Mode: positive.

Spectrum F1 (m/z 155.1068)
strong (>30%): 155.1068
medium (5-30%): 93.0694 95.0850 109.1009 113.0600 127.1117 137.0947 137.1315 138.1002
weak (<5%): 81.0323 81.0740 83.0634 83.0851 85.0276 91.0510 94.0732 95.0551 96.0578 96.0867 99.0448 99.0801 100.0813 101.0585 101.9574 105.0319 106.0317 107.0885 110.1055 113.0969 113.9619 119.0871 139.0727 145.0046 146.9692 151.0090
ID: Composition C9H15O2+; not identified further. RT = 228 s

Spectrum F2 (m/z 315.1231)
strong (>30%): 149.0601 [C9H9O2+]
medium (5-30%): 105.0340 [C7H5O+] 150.0615
weak (<5%): 81.0717 97.8763 104.8804 105.0556 106.0379 109.0662 111.0803 121.0991 125.0618 126.1008 128.1448 138.1039 138.1296 155.1060 159.0805 165.0926 165.1284 169.0882 181.1580 183.1413 203.1233 209.1184 210.1207 212.1773 237.1855 272.1662 279.1566 281.1771 295.1833 296.1956 298.1692 299.1937 313.1707
ID: Ion C18H19O5+, likely [M+H]+ of C18H18O5; structure open. A better scan would help confirm this. Confidence 0.83. RT = 228 s.
Chance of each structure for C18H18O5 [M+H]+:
- Diethylene glycol dibenzoate, O=C(OCCOCCOC(=O)c1ccccc1)c1ccccc1, p=39%
- other, p=61%

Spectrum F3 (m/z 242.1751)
strong (>30%): 242.1754 [C13H24NO3+ (precursor)]
medium (5-30%): 224.1649 [C13H22NO2+ (H2O lost)]
weak (<5%): 88.0755 [C4H10NO+] 95.0884 98.0614 99.0417 101.0611 105.0658 109.1026 110.1046 111.0787 114.0545 [C5H8NO2+] 119.0474 123.0678 135.0814 139.1095 139.9814 151.1173 160.0792 163.1140 172.1345 180.1414 191.1435 197.1784 199.0109 205.1209 209.1542 212.8235 214.1770 214.8379 219.1071 223.1279 223.9352 224.1107 225.1109 225.1657
ID: Tentative composition C13H24NO3+. Confidence 0.84. RT = 229 s

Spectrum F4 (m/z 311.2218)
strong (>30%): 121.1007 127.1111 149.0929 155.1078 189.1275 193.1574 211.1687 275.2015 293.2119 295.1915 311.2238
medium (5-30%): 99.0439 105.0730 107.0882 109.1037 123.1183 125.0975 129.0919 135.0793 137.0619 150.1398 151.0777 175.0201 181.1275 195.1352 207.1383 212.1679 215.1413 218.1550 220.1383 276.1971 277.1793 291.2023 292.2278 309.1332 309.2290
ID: Ion C18H31O4+, likely [M+H]+ of C18H30O4; structure open. RT = 231 s

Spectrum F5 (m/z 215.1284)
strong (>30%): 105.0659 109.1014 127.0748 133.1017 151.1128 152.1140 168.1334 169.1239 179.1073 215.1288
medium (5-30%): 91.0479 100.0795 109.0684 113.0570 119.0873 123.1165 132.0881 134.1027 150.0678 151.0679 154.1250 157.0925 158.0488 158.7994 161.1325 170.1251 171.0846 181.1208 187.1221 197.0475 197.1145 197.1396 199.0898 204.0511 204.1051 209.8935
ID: Composition C11H19O4+; not identified further. RT = 231 s

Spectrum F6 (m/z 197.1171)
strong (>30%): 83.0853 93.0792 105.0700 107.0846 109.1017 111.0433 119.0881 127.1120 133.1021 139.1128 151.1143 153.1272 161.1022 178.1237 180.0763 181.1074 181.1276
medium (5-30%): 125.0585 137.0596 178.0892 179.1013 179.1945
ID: Composition C11H17O3+; not identified further. RT = 232 s

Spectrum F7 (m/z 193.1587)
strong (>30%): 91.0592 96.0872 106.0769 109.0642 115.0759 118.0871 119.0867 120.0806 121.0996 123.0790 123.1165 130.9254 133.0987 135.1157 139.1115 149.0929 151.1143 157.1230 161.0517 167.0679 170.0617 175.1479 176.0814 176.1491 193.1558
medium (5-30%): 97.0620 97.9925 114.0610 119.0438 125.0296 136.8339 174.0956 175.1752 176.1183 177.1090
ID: Mass differences fit H2O to 175.1479. Small ions: 123.1165 C9H15+, 120.0806 C8H10N+. Possible markers: 120.0806 (phenylalanine immonium). No formula scored well. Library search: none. RT = 237 s

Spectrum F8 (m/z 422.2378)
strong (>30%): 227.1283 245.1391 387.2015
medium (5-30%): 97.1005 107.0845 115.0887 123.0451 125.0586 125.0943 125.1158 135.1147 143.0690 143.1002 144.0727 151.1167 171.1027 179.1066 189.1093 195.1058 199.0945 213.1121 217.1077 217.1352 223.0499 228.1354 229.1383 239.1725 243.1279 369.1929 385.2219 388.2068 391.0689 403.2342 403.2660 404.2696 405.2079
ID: Mass differences fit H2O + NH3 to 387.2015. Small ions: 123.0451 C7H7O2+, 97.1005 C7H13+. No formula scored well. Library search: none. RT = 238 s

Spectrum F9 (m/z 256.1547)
strong (>30%): 163.0755 [C10H11O2+ (C3H11NO2 lost)]
medium (5-30%): 105.0341 [C7H5O+] 106.0339 164.0796 237.1498 237.1875 239.1275 [C13H19O4+ (NH3 lost)]
weak (<5%): 81.0700 [C6H9+] 88.0401 95.0855 99.0797 107.0845 121.0672 123.1142 125.0828 127.0715 128.0437 130.9095 132.0765 139.1086 141.0962 149.0592 155.0344 163.1072 164.0472 166.0622 174.0902 177.1248 181.9992 193.9207 219.1453 221.1125 221.1539 239.1693 240.1319 240.1603
ID: Tentative composition C13H22NO4+. Confidence 0.83. RT = 241 s

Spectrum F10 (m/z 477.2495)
strong (>30%): 163.0759 [C10H11O2+] 239.1281 [C13H19O4+]
medium (5-30%): 105.0343 [C7H5O+] 117.0935 164.0790 261.1082 385.2199 [C20H33O7+ (C6H4O lost)] 457.2453 459.2565 475.2266 475.2689 475.3252
weak (<5%): 106.0566 123.0434 123.0637 132.0996 133.1015 [C10H13+] 144.0753 149.0974 157.0883 161.0898 165.1288 167.1090 197.0896 197.1161 213.1151 216.1486 217.1447 [C11H21O4+] 233.1076 240.1295 346.6697 443.2535 456.2689 457.2867 459.2140 461.2520
ID: Tentative composition C26H37O8+. Confidence 0.85. RT = 247 s

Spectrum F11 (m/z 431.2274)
strong (>30%): 227.1274 [C12H19O4+] 413.2159 [C21H33O8+ (H2O lost)]
medium (5-30%): 97.0992 107.0857 [C8H11+] 123.0805 [C8H11O+] 124.0821 125.0961 [C8H13O+] 153.0883 169.0832 171.1009 [C9H15O3+] 187.0943 189.1130 [C9H17O4+] 228.1313 243.1222 [C12H19O5+] 245.1373 [C12H21O5+] 295.2300 395.2463 395.2808 414.2206
weak (<5%): 93.0669 126.0986 143.1069 [C8H15O2+] 151.0754 [C9H11O2+] 155.1051 163.1115 181.0509 246.1485 290.1866 341.2591 359.2537 378.2365 378.2753 414.2921 415.2305 429.2356 431.2260 [C21H35O9+ (precursor)]
ID: Ion C21H35O9+, likely [M+H]+ of C21H34O9; structure open. Confidence 0.82. RT = 252 s

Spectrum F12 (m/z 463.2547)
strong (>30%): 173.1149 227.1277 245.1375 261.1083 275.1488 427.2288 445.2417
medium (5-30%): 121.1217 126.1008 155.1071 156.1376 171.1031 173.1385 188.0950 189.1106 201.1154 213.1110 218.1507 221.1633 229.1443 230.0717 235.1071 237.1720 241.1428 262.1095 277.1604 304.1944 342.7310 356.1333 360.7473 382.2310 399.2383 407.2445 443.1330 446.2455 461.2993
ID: Tentative composition C22H39O10+. RT = 253 s

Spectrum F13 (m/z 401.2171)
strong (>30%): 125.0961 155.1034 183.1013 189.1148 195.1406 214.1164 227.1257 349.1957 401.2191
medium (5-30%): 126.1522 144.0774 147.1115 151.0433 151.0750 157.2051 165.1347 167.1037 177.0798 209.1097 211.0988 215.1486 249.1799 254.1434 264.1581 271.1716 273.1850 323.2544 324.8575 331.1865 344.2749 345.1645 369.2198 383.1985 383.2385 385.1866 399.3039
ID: Tentative composition C20H33O8+. A better scan would help confirm this. Much of the strong signal is not assigned to this ion. RT = 253 s

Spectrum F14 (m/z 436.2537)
strong (>30%): 171.1016 [C9H15O3+] 213.1125 [C11H17O4+] 227.1263 [C12H19O4+] 245.1390 [C12H21O5+] 401.2162 [C20H33O8+ (H2O + NH3 lost)] 402.2193
medium (5-30%): 102.0699 125.0584 125.0948 127.0738 163.0754 [C10H11O2+] 177.1142 [C11H15NO+•] 190.1167 191.1432 [C13H19O+] 194.0563 [C10H10O4+•] 214.1160 231.1235 [C11H19O5+] 232.1247 [C18H16+•] 249.1140 259.1557 264.1557 280.2236 319.1519 343.1803 364.2256 377.1580 377.2056 384.2124 [C20H32O7+•] 401.2616 417.2624 419.2347 434.1749 434.2266 434.2661 434.2962 436.2520 [C20H38NO9+ (precursor)]
ID: Tentative composition C20H38NO9+. RT = 253 s

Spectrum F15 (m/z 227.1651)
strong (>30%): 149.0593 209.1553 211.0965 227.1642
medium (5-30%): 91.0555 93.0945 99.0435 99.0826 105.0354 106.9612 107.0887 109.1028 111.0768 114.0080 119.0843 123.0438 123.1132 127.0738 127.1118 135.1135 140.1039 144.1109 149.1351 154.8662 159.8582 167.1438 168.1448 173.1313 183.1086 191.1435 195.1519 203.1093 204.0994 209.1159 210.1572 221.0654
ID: Tentative composition C13H23O3+. Much of the strong signal is not assigned to this ion. RT = 255 s

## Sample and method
Source: Homo sapiens
MS platform: maXis
Preparation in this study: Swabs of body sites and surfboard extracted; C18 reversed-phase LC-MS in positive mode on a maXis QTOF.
Sample metadata: material: skin swab: Mouth; method: C18 reversed phase, positive mode, maXis
Study: Surferbiome Ireland
